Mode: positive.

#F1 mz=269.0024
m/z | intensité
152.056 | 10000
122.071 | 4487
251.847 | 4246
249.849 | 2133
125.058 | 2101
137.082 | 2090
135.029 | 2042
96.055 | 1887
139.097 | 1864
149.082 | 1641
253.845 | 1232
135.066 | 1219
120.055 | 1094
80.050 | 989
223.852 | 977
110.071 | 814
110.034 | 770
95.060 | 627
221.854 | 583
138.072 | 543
No annotation. RT 5.1 min.

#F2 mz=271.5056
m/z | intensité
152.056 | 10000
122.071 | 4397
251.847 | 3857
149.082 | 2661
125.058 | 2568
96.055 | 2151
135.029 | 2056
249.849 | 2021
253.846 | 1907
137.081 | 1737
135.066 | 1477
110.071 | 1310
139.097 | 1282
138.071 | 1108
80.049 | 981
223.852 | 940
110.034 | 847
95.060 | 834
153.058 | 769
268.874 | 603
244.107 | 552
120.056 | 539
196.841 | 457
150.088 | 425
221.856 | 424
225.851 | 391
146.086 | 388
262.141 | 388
Unassigned. RT 5.1 min.

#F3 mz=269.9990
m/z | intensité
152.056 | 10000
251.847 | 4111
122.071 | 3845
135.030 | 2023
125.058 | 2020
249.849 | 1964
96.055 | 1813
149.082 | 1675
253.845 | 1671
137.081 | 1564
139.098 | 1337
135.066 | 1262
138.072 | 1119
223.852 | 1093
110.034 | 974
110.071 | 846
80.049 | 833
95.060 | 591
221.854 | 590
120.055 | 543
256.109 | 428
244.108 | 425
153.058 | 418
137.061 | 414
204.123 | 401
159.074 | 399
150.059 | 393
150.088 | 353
Not annotated. RT 5.1 min.

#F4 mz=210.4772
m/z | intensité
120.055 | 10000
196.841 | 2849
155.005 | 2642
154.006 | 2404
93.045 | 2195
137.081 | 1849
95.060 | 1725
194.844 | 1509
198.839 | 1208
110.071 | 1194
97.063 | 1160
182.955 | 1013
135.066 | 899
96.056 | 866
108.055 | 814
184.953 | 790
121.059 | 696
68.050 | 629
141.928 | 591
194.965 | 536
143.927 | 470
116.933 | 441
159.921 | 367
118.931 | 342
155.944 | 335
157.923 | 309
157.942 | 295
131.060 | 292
Unknown. RT 5.1 min.

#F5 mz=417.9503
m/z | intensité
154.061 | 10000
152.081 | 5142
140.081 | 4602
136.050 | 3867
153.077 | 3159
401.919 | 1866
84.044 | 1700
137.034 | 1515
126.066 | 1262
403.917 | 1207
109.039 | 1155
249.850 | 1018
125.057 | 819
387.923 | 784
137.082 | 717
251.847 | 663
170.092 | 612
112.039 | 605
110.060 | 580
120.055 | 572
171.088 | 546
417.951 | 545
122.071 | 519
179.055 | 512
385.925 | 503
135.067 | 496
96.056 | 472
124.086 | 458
Small ions: 170.092 C7H12N3O2+, 154.061 C6H8N3O2+, 152.081 C7H10N3O+, 140.081 C6H10N3O+, 126.066 C5H8N3O+, 122.071 C6H8N3+, 120.055 C6H6N3+, 112.039 C5H6NO2+, 109.039 C5H5N2O+, 84.044 C4H6NO+. Possible markers: 84.044 (glutamate or glutamine fragment). RT 5.2 min.

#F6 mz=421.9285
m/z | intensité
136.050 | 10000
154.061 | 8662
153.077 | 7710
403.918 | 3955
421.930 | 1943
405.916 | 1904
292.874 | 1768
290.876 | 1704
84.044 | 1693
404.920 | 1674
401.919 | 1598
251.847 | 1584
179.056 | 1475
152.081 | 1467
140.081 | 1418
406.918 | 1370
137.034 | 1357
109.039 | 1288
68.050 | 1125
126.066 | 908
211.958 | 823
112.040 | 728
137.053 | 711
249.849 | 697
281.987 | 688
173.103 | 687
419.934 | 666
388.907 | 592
Precursor loses H2O to 403.918. Small ions: 173.103 C6H13N4O2+, 154.061 C6H8N3O2+, 152.081 C7H10N3O+, 140.081 C6H10N3O+, 126.066 C5H8N3O+, 112.040 C5H6NO2+, 109.039 C5H5N2O+, 84.044 C4H6NO+, 68.050 C4H6N+. Possible markers: 84.044 (glutamate or glutamine fragment). RT 5.2 min.

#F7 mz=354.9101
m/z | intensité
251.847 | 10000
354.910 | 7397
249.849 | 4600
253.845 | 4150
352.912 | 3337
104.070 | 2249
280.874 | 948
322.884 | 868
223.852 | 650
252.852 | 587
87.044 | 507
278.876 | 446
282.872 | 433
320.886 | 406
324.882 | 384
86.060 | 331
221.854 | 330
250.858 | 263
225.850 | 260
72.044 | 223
Likely inorganic or metal-containing ion. RT 5.2 min.

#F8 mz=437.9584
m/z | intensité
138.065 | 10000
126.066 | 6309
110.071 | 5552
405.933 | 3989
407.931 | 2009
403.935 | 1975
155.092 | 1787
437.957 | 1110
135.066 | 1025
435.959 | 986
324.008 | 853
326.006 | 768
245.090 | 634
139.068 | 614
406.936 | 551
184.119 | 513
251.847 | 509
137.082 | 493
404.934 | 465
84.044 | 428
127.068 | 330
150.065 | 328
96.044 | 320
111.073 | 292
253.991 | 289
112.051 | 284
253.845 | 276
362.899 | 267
Precursor loses CH4O to 405.933. Small ions: 155.092 C6H11N4O+, 138.065 C6H8N3O+, 126.066 C5H8N3O+, 110.071 C5H8N3+. Possible markers: 110.071 (histidine immonium). RT 5.2 min.

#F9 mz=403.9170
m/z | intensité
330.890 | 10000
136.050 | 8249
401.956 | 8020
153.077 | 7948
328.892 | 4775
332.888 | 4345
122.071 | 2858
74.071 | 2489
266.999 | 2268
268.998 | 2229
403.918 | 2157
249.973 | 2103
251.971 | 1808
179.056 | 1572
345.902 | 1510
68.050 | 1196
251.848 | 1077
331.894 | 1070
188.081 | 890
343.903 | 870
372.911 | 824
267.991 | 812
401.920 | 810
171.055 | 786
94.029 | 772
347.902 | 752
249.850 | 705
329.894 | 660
Small ions: 122.071 C6H8N3+, 94.029 C5H4NO+, 74.071 C2H8N3+, 68.050 C4H6N+. RT 5.3 min.

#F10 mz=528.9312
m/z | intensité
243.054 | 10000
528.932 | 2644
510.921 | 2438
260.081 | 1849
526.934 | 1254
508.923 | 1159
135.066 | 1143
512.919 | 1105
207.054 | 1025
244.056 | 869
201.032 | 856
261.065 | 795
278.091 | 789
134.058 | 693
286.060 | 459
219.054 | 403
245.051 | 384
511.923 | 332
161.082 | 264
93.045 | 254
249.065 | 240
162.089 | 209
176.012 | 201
Precursor loses H2O to 510.921, HF to 508.923. RT 5.3 min.

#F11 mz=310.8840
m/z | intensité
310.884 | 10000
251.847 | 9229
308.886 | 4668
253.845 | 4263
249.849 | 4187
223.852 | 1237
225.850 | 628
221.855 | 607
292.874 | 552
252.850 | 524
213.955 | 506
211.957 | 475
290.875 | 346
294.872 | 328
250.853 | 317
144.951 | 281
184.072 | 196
Likely inorganic or metal-containing ion. RT 5.3 min.

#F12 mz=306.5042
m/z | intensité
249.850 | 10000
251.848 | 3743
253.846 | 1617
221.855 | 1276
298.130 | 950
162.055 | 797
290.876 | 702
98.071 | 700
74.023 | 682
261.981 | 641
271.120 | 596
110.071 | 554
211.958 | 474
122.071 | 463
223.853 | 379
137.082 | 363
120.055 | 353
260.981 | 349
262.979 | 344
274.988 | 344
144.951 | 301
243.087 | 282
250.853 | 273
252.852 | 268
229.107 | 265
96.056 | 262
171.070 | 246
Small ions: 98.071 C4H8N3+, 74.023 C2H4NO2+. RT 5.3 min.

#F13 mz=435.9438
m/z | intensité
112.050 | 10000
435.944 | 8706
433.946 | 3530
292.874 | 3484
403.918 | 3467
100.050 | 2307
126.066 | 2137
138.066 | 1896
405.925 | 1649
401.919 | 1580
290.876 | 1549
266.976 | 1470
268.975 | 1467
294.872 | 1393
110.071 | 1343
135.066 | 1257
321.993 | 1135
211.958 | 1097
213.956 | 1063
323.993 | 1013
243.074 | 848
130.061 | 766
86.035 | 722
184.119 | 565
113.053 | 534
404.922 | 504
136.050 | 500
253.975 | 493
Precursor loses CH4O to 403.918. Small ions: 138.066 C6H8N3O+, 126.066 C5H8N3O+, 112.050 C4H6N3O+, 110.071 C5H8N3+, 100.050 C3H6N3O+. RT 5.3 min.

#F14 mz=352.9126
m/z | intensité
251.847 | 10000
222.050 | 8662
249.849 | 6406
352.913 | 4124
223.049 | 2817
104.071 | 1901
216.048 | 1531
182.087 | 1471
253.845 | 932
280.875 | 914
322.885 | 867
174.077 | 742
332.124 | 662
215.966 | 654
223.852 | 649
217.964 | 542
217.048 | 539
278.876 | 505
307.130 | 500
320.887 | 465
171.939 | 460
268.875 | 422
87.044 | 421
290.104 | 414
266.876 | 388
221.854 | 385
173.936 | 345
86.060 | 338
Tentative composition C9H11Br2N2O3+. Some main peaks are unassigned, so the spectrum may be mixed. RT 5.3 min.

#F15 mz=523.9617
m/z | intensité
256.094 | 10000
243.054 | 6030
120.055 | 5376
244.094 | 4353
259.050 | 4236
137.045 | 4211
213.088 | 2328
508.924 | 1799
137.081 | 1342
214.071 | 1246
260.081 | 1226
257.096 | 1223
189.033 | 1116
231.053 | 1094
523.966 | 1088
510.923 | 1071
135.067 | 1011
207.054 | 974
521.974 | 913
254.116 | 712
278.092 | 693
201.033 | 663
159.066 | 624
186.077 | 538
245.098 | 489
Small ions: 135.067 C6H7N4+, 120.055 C6H6N3+. RT 5.4 min.

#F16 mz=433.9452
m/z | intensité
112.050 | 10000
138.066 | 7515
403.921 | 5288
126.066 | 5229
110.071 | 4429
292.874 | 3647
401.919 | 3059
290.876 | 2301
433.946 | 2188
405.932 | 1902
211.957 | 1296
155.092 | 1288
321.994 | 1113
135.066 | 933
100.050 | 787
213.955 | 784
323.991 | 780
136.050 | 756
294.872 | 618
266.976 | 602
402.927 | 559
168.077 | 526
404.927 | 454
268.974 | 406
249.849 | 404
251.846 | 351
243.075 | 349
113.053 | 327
Precursor loses CH4O to 401.919. Small ions: 138.066 C6H8N3O+, 126.066 C5H8N3O+, 112.050 C4H6N3O+, 110.071 C5H8N3+, 100.050 C3H6N3O+. Possible markers: 110.071 (histidine immonium). RT 5.4 min.

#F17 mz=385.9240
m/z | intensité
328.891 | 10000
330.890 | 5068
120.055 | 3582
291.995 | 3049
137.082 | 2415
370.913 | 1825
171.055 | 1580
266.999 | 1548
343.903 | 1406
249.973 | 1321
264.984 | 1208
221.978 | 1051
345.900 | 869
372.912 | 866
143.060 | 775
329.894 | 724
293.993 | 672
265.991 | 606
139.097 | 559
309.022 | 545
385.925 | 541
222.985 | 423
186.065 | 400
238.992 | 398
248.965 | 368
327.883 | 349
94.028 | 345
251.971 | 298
Tentative composition C11H10Br2N5O+. RT 5.4 min.
Assigned peaks: m/z 385.925 C11H10Br2N5O+ (precursor) | m/z 343.903 C10H8Br2N3O+ (loss of CH2N2) | m/z 328.891 C10H7Br2N2O+ (loss of CH3N3) | m/z 291.995 C11H9BrN4O+• | m/z 266.999 C10H10BrN3O+• | m/z 265.991 C10H9BrN3O+ (loss of CHBrN2) | m/z 264.984 C10H8BrN3O+• | m/z 221.978 C9H7BrN2+• | m/z 171.055 C10H7N2O+ | m/z 143.060 C9H7N2+ | m/z 137.082 C6H9N4+ | m/z 120.055 C6H6N3+

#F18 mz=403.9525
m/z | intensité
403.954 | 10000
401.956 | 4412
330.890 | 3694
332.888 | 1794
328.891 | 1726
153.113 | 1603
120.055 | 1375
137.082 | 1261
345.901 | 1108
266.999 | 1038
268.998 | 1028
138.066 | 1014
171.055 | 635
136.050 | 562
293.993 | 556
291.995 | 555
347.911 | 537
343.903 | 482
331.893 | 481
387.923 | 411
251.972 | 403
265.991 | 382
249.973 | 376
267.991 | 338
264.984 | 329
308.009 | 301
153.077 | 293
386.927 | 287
Likely inorganic or metal-containing ion. RT 5.4 min.

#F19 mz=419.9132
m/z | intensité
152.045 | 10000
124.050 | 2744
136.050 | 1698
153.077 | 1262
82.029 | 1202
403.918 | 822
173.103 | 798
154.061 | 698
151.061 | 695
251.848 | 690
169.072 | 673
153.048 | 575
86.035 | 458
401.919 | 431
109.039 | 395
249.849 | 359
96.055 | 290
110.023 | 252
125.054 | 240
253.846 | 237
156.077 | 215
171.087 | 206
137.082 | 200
Small ions: 173.103 C6H13N4O2+, 154.061 C6H8N3O2+, 152.045 C6H6N3O2+, 124.050 C5H6N3O+, 82.029 C4H4NO+. RT 5.4 min.

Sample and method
Species: Agelas (sponge)
Study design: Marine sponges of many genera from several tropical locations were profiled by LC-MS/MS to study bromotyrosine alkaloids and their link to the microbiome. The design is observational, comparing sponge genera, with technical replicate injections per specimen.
This injection: method: C18 reversed phase, positive ESI, Bruker ImpactII Qq-TOF; setting: Solomon Islands; extract: dichloromethane-methanol (1:1); material: frozen sponge tissue
Data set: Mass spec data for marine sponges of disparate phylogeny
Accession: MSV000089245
